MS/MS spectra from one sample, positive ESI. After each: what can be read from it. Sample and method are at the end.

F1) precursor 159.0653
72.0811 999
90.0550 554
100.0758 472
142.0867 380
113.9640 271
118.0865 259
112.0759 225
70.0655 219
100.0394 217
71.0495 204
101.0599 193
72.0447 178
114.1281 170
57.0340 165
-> Small ions: 101.0599 C5H9O2+, 100.0394 C4H6NO2+, 90.0550 C3H8NO2+, 71.0495 C4H7O+, 57.0340 C3H5O+. Eluted at 41 s.

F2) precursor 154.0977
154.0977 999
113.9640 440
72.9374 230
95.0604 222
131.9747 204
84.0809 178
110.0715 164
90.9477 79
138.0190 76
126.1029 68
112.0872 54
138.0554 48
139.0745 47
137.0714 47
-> Ion C7H12N3O+, likely [M+H]+ of C7H11N3O; structure open. Eluted at 41 s.

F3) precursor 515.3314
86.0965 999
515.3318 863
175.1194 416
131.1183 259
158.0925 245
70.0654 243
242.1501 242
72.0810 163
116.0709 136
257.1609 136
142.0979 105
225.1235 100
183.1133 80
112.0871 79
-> Tentative composition C22H43N8O6+. Estimated probability 0.71. Eluted at 39 s.
Peak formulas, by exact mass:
515.3318 C22H43N8O6+ (precursor)
257.1609 C11H21N4O3+
242.1501 C11H20N3O3+
225.1235 C11H17N2O3+
183.1133 C9H15N2O2+
175.1194 C6H15N4O2+
158.0925 C6H12N3O2+
142.0979 C6H12N3O+
131.1183 C6H15N2O+
116.0709 C5H10NO2+
112.0871 C5H10N3+
86.0965 C5H12N+
72.0810 C4H10N+
70.0654 C4H8N+

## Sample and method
Organism or sample type: Mus musculus
Mass spectrometer: Q Exactive
Material: feces
Study: ApoE hypoxia additional mice for 3D mouse manuscript
Tags: bile acids, murine
Accession: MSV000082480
